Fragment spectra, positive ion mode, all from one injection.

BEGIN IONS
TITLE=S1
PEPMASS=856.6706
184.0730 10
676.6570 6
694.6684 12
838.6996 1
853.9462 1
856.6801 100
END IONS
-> Likely formula C49H94NO8P ([M+H]+, ion C49H95NO8P+). Retention time: 8.4 min.
Peak assignments: 184.0730: C5H15NO4P+; 676.6570: C44H86NO3+; 694.6684: C44H88NO4+; 856.6801: C49H95NO8P+ (precursor)

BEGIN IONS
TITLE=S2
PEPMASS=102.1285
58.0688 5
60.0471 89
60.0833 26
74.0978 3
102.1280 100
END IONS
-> Ion formula probably C6H16N+. Retention time: 8.5 min.

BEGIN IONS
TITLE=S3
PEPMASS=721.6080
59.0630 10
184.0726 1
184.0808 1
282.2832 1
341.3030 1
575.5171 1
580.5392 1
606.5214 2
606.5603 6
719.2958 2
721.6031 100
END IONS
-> The ion is C43H81N2O6+. This ion alone may not settle the call. Retention time: 8.6 min.

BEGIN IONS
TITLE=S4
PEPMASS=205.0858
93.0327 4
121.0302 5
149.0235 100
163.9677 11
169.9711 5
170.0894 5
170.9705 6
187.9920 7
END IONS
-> [M+H-H2O]+ of C12H14O4; probably Monobutyl phthalate, CCCCOC(=O)c1ccccc1C(=O)O or a near isomer. Likely class: Benzene and substituted derivatives. Retention time: 8.6 min.
Chance of each structure for C12H14O4 [M+H-H2O]+: Monobutyl phthalate, CCCCOC(=O)c1ccccc1C(=O)O 0.39; other 0.61
Peak assignments: 93.0327: C6H5O+; 149.0235: C8H5O3+

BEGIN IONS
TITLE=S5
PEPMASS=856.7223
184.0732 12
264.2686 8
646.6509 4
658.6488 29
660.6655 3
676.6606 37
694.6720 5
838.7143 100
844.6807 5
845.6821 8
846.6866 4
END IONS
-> A weak lead: HexCer 44:1;O3, C50H97NO9, [M+H]+. Retention time: 8.7 min.
Peak assignments: 184.0732: C9H12O4+•; 264.2686: C18H34N+; 646.6509: C43H84NO2+; 658.6488: C44H84NO2+; 676.6606: C44H86NO3+; 694.6720: C44H88NO4+; 838.7143: C50H96NO8+

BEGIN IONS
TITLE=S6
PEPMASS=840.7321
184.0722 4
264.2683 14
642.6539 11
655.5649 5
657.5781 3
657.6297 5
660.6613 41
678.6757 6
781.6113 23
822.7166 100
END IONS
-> Ion formula probably C50H98NO8+. A better scan would help confirm this. Retention time: 8.9 min.
Peak assignments: 264.2683: C18H34N+; 642.6539: C44H84NO+; 660.6613: C44H86NO2+; 678.6757: C44H88NO3+; 822.7166: C50H96NO7+

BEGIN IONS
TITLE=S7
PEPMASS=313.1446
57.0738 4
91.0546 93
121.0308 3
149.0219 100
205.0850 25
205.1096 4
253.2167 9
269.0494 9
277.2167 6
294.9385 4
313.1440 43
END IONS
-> Ion formula probably C19H21O4+. A better scan would help confirm this. Retention time: 8.9 min.
Peak assignments: 91.0546: C7H7+; 205.0850: C12H13O3+; 313.1440: C19H21O4+ (precursor)

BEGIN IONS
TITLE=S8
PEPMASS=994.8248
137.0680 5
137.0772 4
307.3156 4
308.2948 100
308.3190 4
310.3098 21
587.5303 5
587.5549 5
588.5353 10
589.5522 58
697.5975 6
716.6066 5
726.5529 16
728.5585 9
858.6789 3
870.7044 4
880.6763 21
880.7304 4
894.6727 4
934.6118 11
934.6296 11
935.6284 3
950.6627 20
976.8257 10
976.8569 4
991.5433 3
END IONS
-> Ion formula probably C59H113NO8P+. A better scan would help confirm this. Retention time: 9.0 min.
Peak assignments: 308.2948: C20H38NO+; 310.3098: C20H40NO+; 588.5353: C38H70NO3+; 589.5522: C39H73O3+; 726.5529: C42H79O7P+•; 728.5585: C41H79NO7P+; 880.6763: C51H95NO8P+

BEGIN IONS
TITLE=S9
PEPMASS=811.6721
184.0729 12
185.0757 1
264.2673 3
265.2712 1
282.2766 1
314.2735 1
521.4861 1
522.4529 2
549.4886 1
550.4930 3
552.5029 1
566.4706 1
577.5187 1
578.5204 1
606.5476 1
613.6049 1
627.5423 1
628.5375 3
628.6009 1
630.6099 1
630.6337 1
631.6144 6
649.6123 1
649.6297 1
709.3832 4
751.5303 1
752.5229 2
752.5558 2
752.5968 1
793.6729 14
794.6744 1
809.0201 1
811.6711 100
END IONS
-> Ion formula probably C47H92N2O6P+. Retention time: 9.0 min.

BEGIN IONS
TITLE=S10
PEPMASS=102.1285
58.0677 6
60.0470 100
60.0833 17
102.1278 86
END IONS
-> Ion formula probably C6H16N+. Some main peaks are unassigned, so the spectrum may be mixed. Retention time: 9.1 min.

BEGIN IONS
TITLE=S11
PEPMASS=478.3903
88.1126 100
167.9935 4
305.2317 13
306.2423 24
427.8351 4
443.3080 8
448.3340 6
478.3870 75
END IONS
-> Ion formula probably C29H52NO4+. Likely class: Steroids and steroid derivatives. A better scan would help confirm this. Retention time: 9.1 min.
Peak assignments: 88.1126: C5H14N+; 306.2423: C19H32NO2+; 478.3870: C29H52NO4+ (precursor)

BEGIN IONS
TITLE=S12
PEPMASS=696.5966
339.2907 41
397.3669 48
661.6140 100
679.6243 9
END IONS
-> Ion formula probably C45H78NO4+. A better scan would help confirm this. Retention time: 9.3 min.

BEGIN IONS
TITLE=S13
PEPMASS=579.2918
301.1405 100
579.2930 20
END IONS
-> Ion formula probably C32H44NaO8+. A better scan would help confirm this. Retention time: 9.4 min.
Peak assignments: 301.1405: C16H22NaO4+; 579.2930: C32H44NaO8+ (precursor)

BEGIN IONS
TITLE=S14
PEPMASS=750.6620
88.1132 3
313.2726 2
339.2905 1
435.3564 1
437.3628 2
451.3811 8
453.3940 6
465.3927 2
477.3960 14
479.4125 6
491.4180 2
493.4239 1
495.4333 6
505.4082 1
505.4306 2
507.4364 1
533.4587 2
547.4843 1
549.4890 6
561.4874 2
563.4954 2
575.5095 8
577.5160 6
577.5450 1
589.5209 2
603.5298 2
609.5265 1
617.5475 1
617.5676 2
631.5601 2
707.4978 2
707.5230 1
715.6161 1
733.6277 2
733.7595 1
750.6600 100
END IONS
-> The ion is C46H88NO6+. A better scan would help confirm this. Retention time: 9.4 min.
Peak assignments: 313.2726: C19H37O3+; 339.2905: C21H39O3+; 437.3628: C27H49O4+; 451.3811: C28H51O4+; 453.3940: C28H53O4+; 465.3927: C29H53O4+; 477.3960: C30H53O4+; 479.4125: C30H55O4+; 493.4239: C31H57O4+; 507.4364: C32H59O4+; 533.4587: C34H61O4+; 549.4890: C35H65O4+; 561.4874: C36H65O4+; 577.5160: C37H69O4+; 589.5209: C38H69O4+; 603.5298: C39H71O4+; 617.5475: C40H73O4+; 733.6277: C46H85O6+; 750.6600: C46H88NO6+ (precursor)

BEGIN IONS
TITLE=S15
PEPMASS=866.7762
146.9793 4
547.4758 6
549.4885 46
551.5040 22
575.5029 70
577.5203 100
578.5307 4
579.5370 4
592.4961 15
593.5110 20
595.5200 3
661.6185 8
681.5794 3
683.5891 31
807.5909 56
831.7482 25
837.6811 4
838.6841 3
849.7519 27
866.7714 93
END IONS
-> Likely formula C53H100O7 ([M+NH4]+, ion C53H104NO7+). Likely class: Glycerolipids. Retention time: 9.4 min.
Peak assignments: 549.4885: C35H65O4+; 551.5040: C35H67O4+; 577.5203: C37H69O4+; 593.5110: C37H69O5+; 831.7482: C53H99O6+; 849.7519: C53H101O7+; 866.7714: C53H104NO7+ (precursor)

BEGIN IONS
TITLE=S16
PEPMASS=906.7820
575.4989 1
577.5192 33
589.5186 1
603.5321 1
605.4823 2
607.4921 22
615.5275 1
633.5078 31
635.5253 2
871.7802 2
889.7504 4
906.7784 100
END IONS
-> Ion formula probably C55H104NO8+. Retention time: 9.5 min.
Peak assignments: 575.4989: C37H67O4+; 577.5192: C37H69O4+; 607.4921: C37H67O6+; 633.5078: C39H69O6+; 635.5253: C39H71O6+; 889.7504: C55H101O8+; 906.7784: C55H104NO8+ (precursor)

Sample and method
Organism or sample type: Mus musculus
Run details: treatment: control diet; material: sciatic nerve; strain: C57BL/6; time: 24 weeks of age
Project: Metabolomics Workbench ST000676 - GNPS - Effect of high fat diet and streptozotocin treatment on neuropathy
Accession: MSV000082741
